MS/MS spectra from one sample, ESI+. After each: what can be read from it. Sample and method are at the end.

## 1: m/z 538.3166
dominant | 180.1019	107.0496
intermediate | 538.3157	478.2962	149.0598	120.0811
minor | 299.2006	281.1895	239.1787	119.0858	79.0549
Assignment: Likely formula C32H43NO6 ([M+H]+, ion C32H44NO6+). (p = 0.84). Energy setting: 27.5.
Peak assignments: 538.3157: precursor | 478.2962: C30H40NO4+ (C2H4O2 lost) | 299.2006: C20H27O2+ | 281.1895: C20H25O+ | 180.1019: C10H14NO2+ | 149.0598: C9H9O2+ | 120.0811: C8H10N+ | 119.0858: C9H11+ | 107.0496: C7H7O+ | 79.0549: C6H7+

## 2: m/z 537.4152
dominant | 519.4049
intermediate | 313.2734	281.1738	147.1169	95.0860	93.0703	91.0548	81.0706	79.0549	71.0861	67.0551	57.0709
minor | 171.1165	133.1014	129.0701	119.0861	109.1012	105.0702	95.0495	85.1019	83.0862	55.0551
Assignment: Tentative composition C32H57O6+. Energy setting: 27.5.
Peak assignments: 519.4049: C32H55O5+ (H2O lost) | 313.2734: C19H37O3+ | 171.1165: C13H15+ | 147.1169: C11H15+ | 133.1014: C10H13+ | 129.0701: C10H9+ | 119.0861: C9H11+ | 109.1012: C8H13+ | 105.0702: C8H9+ | 95.0860: C7H11+ | 95.0495: C6H7O+ | 93.0703: C7H9+ | 91.0548: C7H7+ | 85.1019: C6H13+ | 83.0862: C6H11+ | 81.0706: C6H9+ | 79.0549: C6H7+ | 71.0861: C5H11+ | 67.0551: C5H7+ | 57.0709: C4H9+ | 55.0551: C4H7+

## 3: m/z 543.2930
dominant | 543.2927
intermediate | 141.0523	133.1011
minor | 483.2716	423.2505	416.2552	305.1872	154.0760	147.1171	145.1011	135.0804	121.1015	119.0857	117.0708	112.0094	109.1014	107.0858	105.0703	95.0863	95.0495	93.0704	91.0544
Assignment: Likely formula C29H44O8 ([M+Na]+, ion C29H44NaO8+). (p = 0.72). Energy setting: 27.5.
Peak assignments: 543.2927: precursor | 483.2716: C27H40NaO6+ (C2H4O2 lost) | 423.2505: C25H36NaO4+ | 305.1872: C20H26NaO+ | 147.1171: C11H15+ | 145.1011: C11H13+ | 141.0523: C5H10NaO3+ | 135.0804: C9H11O+ | 133.1011: C10H13+ | 121.1015: C9H13+ | 119.0857: C9H11+ | 117.0708: C9H9+ | 109.1014: C8H13+ | 107.0858: C8H11+ | 105.0703: C8H9+ | 95.0863: C7H11+ | 95.0495: C6H7O+ | 93.0704: C7H9+ | 91.0544: C7H7+

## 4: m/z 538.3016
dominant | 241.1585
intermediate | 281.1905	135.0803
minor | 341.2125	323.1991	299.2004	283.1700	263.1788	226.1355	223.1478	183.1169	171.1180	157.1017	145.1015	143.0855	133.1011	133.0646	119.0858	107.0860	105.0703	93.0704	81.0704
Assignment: Low-mass fragments fit 145.1015 C11H13+, 135.0803 C9H11O+, 119.0858 C9H11+, 107.0860 C8H11+, 93.0704 C7H9+. Energy setting: 27.5.

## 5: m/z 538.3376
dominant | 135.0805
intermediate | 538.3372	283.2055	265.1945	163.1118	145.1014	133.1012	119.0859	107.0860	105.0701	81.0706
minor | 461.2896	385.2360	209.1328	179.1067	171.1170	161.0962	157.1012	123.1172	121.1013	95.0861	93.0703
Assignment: [M+NH4]+ of C29H44O8; a weak lead is C=C1C(OC(C)=O)CCC2(C)CC(O)C3=C(C)CC(OC(=O)C(C)C(C)O)C(C(OC(C)=O)C12)C3(C)C or something close to it. (p = 0.50). Energy setting: 27.5.
Peak assignments: 538.3372: precursor | 461.2896: C27H41O6+ (C2H7NO2 lost) | 283.2055: C20H27O+ | 265.1945: C20H25+ | 209.1328: C16H17+ | 179.1067: C11H15O2+ | 171.1170: C13H15+ | 163.1118: C11H15O+ | 161.0962: C11H13O+ | 157.1012: C12H13+ | 145.1014: C11H13+ | 135.0805: C9H11O+ | 133.1012: C10H13+ | 123.1172: C9H15+ | 121.1013: C9H13+ | 119.0859: C9H11+ | 107.0860: C8H11+ | 105.0701: C8H9+ | 95.0861: C7H11+ | 93.0703: C7H9+ | 81.0706: C6H9+

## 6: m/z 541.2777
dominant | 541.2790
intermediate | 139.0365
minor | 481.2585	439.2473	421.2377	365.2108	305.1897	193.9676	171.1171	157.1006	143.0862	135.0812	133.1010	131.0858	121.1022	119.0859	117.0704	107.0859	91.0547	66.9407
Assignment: Tentative composition C29H42NaO8+. (p = 0.81). Energy setting: 27.5.
Peak assignments: 541.2790: precursor | 481.2585: C29H37O6+ (H5NaO2 lost) | 439.2473: C27H35O5+ | 421.2377: C27H33O4+ | 365.2108: C24H29O3+ | 305.1897: C22H25O+ | 143.0862: C11H11+ | 139.0365: C5H8NaO3+ | 135.0812: C9H11O+ | 133.1010: C10H13+ | 131.0858: C10H11+ | 119.0859: C9H11+ | 107.0859: C8H11+

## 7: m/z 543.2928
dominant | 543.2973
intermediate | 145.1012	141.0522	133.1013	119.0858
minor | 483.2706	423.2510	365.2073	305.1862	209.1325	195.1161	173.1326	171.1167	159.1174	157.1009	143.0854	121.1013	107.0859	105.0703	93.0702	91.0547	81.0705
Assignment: Low-mass fragments fit 173.1326 C13H17+, 171.1167 C13H15+, 159.1174 C12H15+, 157.1009 C12H13+, 145.1012 C11H13+, 143.0854 C11H11+, 133.1013 C10H13+, 121.1013 C9H13+, 119.0858 C9H11+, 107.0859 C8H11+, 105.0703 C8H9+, 93.0702 C7H9+, 91.0547 C7H7+. Energy setting: 27.5.

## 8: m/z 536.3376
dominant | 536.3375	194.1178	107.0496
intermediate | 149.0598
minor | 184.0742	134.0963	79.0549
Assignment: Tentative composition C33H46NO5+. (p = 0.73). Energy setting: 27.5.
Peak assignments: 536.3375: precursor | 194.1178: C11H16NO2+ | 149.0598: C9H9O2+ | 134.0963: C9H12N+ | 107.0496: C7H7O+ | 79.0549: C6H7+

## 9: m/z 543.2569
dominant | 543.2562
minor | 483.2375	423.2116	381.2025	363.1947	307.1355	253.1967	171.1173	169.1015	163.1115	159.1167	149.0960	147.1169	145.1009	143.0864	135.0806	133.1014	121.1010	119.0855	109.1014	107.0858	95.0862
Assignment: Tentative composition C28H40NaO9+. (p = 0.89). Energy setting: 27.5.
Peak assignments: 543.2562: precursor | 483.2375: C28H35O7+ (H5NaO2 lost) | 171.1173: C13H15+ | 169.1015: C13H13+ | 163.1115: C11H15O+ | 159.1167: C12H15+ | 149.0960: C10H13O+ | 147.1169: C11H15+ | 145.1009: C11H13+ | 143.0864: C11H11+ | 135.0806: C9H11O+ | 133.1014: C10H13+ | 121.1010: C9H13+ | 119.0855: C9H11+ | 109.1014: C8H13+ | 107.0858: C8H11+ | 95.0862: C7H11+

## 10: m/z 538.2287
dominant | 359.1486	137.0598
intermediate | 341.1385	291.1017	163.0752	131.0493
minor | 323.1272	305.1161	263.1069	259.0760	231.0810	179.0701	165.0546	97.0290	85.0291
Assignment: [M+NH4]+ of C26H32O11; a weak lead is Matairesinoside, COc1cc(CC2COC(=O)C2Cc2ccc(OC3OC(CO)C(O)C(O)C3O)c(OC)c2)ccc1O or something close to it. Likely class: Lignan glycosides. (p = 0.52). Energy setting: 27.5.
Peak assignments: 359.1486: C20H23O6+ | 341.1385: C20H21O5+ | 291.1017: C19H15O3+ | 263.1069: C18H15O2+ | 163.0752: C10H11O2+ | 137.0598: C8H9O2+ | 131.0493: C9H7O+ | 85.0291: C4H5O2+
Possible structures for C26H32O11 [M+NH4]+ (probability): Matairesinoside, COc1cc(CC2COC(=O)C2Cc2ccc(OC3OC(CO)C(O)C(O)C3O)c(OC)c2)ccc1O 52% | Styraxlignolide d, COc1cc(CC2C(=O)OCC2Cc2ccc(OC3OC(CO)C(O)C(O)C3O)c(OC)c2)ccc1O 8% | other 40%

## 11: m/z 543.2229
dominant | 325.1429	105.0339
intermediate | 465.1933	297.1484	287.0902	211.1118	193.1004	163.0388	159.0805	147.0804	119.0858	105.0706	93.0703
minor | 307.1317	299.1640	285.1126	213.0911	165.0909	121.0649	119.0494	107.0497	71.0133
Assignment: Likely formula C29H34O10 ([M+H]+, ion C29H35O10+). (p = 0.73). Energy setting: 27.5.
Peak assignments: 325.1429: C20H21O4+ | 299.1640: C19H23O3+ | 297.1484: C19H21O3+ | 285.1126: C17H17O4+ | 213.0911: C14H13O2+ | 211.1118: C15H15O+ | 193.1004: C15H13+ | 165.0909: C10H13O2+ | 163.0388: C9H7O3+ | 159.0805: C11H11O+ | 147.0804: C10H11O+ | 121.0649: C8H9O+ | 119.0858: C9H11+ | 119.0494: C8H7O+ | 107.0497: C7H7O+ | 105.0706: C8H9+ | 105.0339: C7H5O+ | 93.0703: C7H9+ | 71.0133: C3H3O2+
Possible structures for C29H34O10 [M+H]+ (probability): 10-deacetyl-13-oxobaccatin III, CC(=O)OC12COC1CC(O)C1(C)C(=O)C(O)C3=C(C)C(=O)CC(O)(C(OC(=O)c4ccccc4)C21)C3(C)C 21% | other 79%

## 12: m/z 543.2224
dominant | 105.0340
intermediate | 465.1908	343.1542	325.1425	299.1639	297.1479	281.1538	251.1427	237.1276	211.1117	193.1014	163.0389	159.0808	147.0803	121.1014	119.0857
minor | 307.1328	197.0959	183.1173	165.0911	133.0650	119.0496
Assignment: Likely formula C29H34O10 ([M+H]+, ion C29H35O10+). (p = 0.73). Energy setting: 27.5.
Peak assignments: 465.1908: C27H29O7+ (C2H6O3 lost) | 343.1542: C20H23O5+ | 307.1328: C20H19O3+ | 299.1639: C19H23O3+ | 297.1479: C19H21O3+ | 281.1538: C19H21O2+ | 251.1427: C18H19O+ | 237.1276: C17H17O+ | 211.1117: C15H15O+ | 197.0959: C14H13O+ | 193.1014: C15H13+ | 183.1173: C14H15+ | 165.0911: C10H13O2+ | 163.0389: C9H7O3+ | 159.0808: C11H11O+ | 147.0803: C10H11O+ | 133.0650: C9H9O+ | 121.1014: C9H13+ | 119.0857: C9H11+ | 119.0496: C8H7O+ | 105.0340: C7H5O+
Possible structures for C29H34O10 [M+H]+ (probability): 10-deacetyl-13-oxobaccatin III, CC(=O)OC12COC1CC(O)C1(C)C(=O)C(O)C3=C(C)C(=O)CC(O)(C(OC(=O)c4ccccc4)C21)C3(C)C 21% | other 79%

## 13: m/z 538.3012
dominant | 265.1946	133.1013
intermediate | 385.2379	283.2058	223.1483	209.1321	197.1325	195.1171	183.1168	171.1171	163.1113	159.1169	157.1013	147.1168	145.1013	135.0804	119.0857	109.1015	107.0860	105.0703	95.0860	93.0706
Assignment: Tentative composition C28H44NO9+. (p = 0.60). Energy setting: 27.5.
Peak assignments: 385.2379: C24H33O4+ | 283.2058: C20H27O+ | 265.1946: C20H25+ | 223.1483: C17H19+ | 209.1321: C16H17+ | 197.1325: C15H17+ | 195.1171: C15H15+ | 183.1168: C14H15+ | 171.1171: C13H15+ | 163.1113: C11H15O+ | 159.1169: C12H15+ | 157.1013: C12H13+ | 147.1168: C11H15+ | 145.1013: C11H13+ | 135.0804: C9H11O+ | 133.1013: C10H13+ | 119.0857: C9H11+ | 109.1015: C8H13+ | 107.0860: C8H11+ | 105.0703: C8H9+ | 95.0860: C7H11+ | 93.0706: C7H9+

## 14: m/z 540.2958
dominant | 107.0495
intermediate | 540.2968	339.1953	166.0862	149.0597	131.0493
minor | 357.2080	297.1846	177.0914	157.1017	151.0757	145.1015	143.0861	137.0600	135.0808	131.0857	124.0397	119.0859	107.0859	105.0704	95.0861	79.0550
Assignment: Likely formula C31H41NO7 ([M+H]+, ion C31H42NO7+). Likely class: Prenol lipids. (p = 0.88). Energy setting: 27.5.
Peak assignments: 540.2968: precursor | 339.1953: C22H27O3+ | 297.1846: C20H25O2+ | 177.0914: C11H13O2+ | 166.0862: C9H12NO2+ | 151.0757: C9H11O2+ | 149.0597: C9H9O2+ | 137.0600: C8H9O2+ | 135.0808: C9H11O+ | 131.0493: C9H7O+ | 124.0397: C6H6NO2+ | 119.0859: C9H11+ | 107.0859: C8H11+ | 107.0495: C7H7O+ | 105.0704: C8H9+ | 79.0550: C6H7+

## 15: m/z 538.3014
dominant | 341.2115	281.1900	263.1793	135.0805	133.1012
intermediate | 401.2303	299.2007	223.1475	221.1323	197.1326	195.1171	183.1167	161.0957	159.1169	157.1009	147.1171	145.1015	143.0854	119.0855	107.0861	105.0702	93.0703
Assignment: Likely formula C28H40O9 ([M+NH4]+, ion C28H44NO9+). (p = 0.82). Energy setting: 27.5.
Peak assignments: 341.2115: C22H29O3+ | 299.2007: C20H27O2+ | 281.1900: C20H25O+ | 263.1793: C20H23+ | 223.1475: C17H19+ | 221.1323: C17H17+ | 197.1326: C15H17+ | 195.1171: C15H15+ | 183.1167: C14H15+ | 161.0957: C11H13O+ | 159.1169: C12H15+ | 157.1009: C12H13+ | 147.1171: C11H15+ | 145.1015: C11H13+ | 143.0854: C11H11+ | 135.0805: C9H11O+ | 133.1012: C10H13+ | 119.0855: C9H11+ | 107.0861: C8H11+ | 105.0702: C8H9+ | 93.0703: C7H9+
Possible structures for C28H40O9 [M+NH4]+ (probability): C=C1C(OC(C)=O)CCC2(C)C(OC(C)=O)C(OC(C)=O)C3=C(C)CC(OC(C)=O)C(C(O)C12)C3(C)C 4% | C=C1C(OC(C)=O)CCC2(C)C(OC(C)=O)C(O)C3=C(C)CC(OC(C)=O)C(C(OC(C)=O)C12)C3(C)C 3% | C=C1C(OC(C)=O)C(O)CC2(C)CC(OC(C)=O)C3=C(C)CC(OC(C)=O)C(C(OC(C)=O)C12)C3(C)C 3% | other 90%

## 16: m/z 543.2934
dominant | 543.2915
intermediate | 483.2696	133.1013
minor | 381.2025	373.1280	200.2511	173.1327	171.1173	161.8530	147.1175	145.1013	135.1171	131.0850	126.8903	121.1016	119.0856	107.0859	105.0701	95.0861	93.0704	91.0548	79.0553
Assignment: Likely formula C29H44O8 ([M+Na]+, ion C29H44NaO8+). (p = 0.71). Energy setting: 27.5.
Peak assignments: 543.2915: precursor | 173.1327: C13H17+ | 171.1173: C13H15+ | 147.1175: C11H15+ | 145.1013: C11H13+ | 135.1171: C10H15+ | 133.1013: C10H13+ | 131.0850: C10H11+ | 121.1016: C9H13+ | 119.0856: C9H11+ | 107.0859: C8H11+ | 105.0701: C8H9+ | 95.0861: C7H11+ | 93.0704: C7H9+ | 91.0548: C7H7+ | 79.0553: C6H7+

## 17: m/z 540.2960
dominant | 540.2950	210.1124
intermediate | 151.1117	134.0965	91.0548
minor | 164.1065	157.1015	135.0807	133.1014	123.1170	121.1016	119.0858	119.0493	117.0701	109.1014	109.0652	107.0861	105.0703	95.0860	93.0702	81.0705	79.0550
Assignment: Tentative composition C31H42NO7+. (p = 0.69). Energy setting: 27.5.
Peak assignments: 540.2950: precursor | 210.1124: C11H16NO3+ | 164.1065: C10H14NO+ | 157.1015: C12H13+ | 151.1117: C10H15O+ | 135.0807: C9H11O+ | 134.0965: C9H12N+ | 133.1014: C10H13+ | 123.1170: C9H15+ | 121.1016: C9H13+ | 119.0858: C9H11+ | 119.0493: C8H7O+ | 117.0701: C9H9+ | 109.1014: C8H13+ | 107.0861: C8H11+ | 105.0703: C8H9+ | 95.0860: C7H11+ | 93.0702: C7H9+ | 91.0548: C7H7+ | 81.0705: C6H9+

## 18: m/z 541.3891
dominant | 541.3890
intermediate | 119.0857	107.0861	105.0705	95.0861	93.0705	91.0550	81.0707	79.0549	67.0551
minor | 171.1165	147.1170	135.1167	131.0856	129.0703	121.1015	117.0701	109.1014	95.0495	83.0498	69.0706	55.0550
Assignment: Tentative composition C34H53O5+. Energy setting: 27.5.
Peak assignments: 541.3890: precursor | 171.1165: C13H15+ | 147.1170: C11H15+ | 135.1167: C10H15+ | 131.0856: C10H11+ | 129.0703: C10H9+ | 121.1015: C9H13+ | 119.0857: C9H11+ | 117.0701: C9H9+ | 109.1014: C8H13+ | 107.0861: C8H11+ | 105.0705: C8H9+ | 95.0861: C7H11+ | 95.0495: C6H7O+ | 93.0705: C7H9+ | 91.0550: C7H7+ | 83.0498: C5H7O+ | 81.0707: C6H9+ | 79.0549: C6H7+ | 69.0706: C5H9+ | 67.0551: C5H7+ | 55.0550: C4H7+

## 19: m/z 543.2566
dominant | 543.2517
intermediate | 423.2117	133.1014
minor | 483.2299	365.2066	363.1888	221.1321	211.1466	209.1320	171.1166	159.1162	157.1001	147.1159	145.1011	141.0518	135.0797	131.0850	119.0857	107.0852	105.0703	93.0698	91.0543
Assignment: Low-mass fragments fit 171.1166 C13H15+, 145.1011 C11H13+, 133.1014 C10H13+, 119.0857 C9H11+, 107.0852 C8H11+, 105.0703 C8H9+, 93.0698 C7H9+, 91.0543 C7H7+. Energy setting: 27.5.

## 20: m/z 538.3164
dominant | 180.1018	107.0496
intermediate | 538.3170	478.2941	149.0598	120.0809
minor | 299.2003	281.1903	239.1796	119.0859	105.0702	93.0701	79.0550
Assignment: Likely formula C32H43NO6 ([M+H]+, ion C32H44NO6+). (p = 0.84). Energy setting: 27.5.
Peak assignments: 538.3170: precursor | 478.2941: C30H40NO4+ (C2H4O2 lost) | 299.2003: C20H27O2+ | 281.1903: C20H25O+ | 180.1018: C10H14NO2+ | 149.0598: C9H9O2+ | 120.0809: C8H10N+ | 119.0859: C9H11+ | 107.0496: C7H7O+ | 79.0550: C6H7+

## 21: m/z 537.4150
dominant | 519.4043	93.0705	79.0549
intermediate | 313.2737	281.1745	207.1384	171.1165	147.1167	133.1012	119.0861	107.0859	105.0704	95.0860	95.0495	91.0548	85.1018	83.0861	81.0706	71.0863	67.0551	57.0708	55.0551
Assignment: Tentative composition C32H57O6+. Energy setting: 27.5.
Peak assignments: 519.4043: C32H55O5+ (H2O lost) | 313.2737: C19H37O3+ | 281.1745: C16H25O4+ | 207.1384: C13H19O2+ | 171.1165: C13H15+ | 147.1167: C11H15+ | 133.1012: C10H13+ | 119.0861: C9H11+ | 107.0859: C8H11+ | 105.0704: C8H9+ | 95.0860: C7H11+ | 95.0495: C6H7O+ | 93.0705: C7H9+ | 91.0548: C7H7+ | 85.1018: C6H13+ | 83.0861: C6H11+ | 81.0706: C6H9+ | 79.0549: C6H7+ | 71.0863: C5H11+ | 67.0551: C5H7+ | 57.0708: C4H9+ | 55.0551: C4H7+

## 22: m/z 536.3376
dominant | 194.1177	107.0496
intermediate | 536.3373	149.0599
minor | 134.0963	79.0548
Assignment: Tentative composition C33H46NO5+. (p = 0.73). Energy setting: 27.5.
Peak assignments: 536.3373: precursor | 194.1177: C11H16NO2+ | 149.0599: C9H9O2+ | 107.0496: C7H7O+ | 79.0548: C6H7+

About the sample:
Organism listed for the study: Taxus wallichiana var. chinensis
Acquired on: Q Exactive
Data set: Reference metabolome of Taxus wallichiana var. chinensis, several tissues, redundant spectra removed
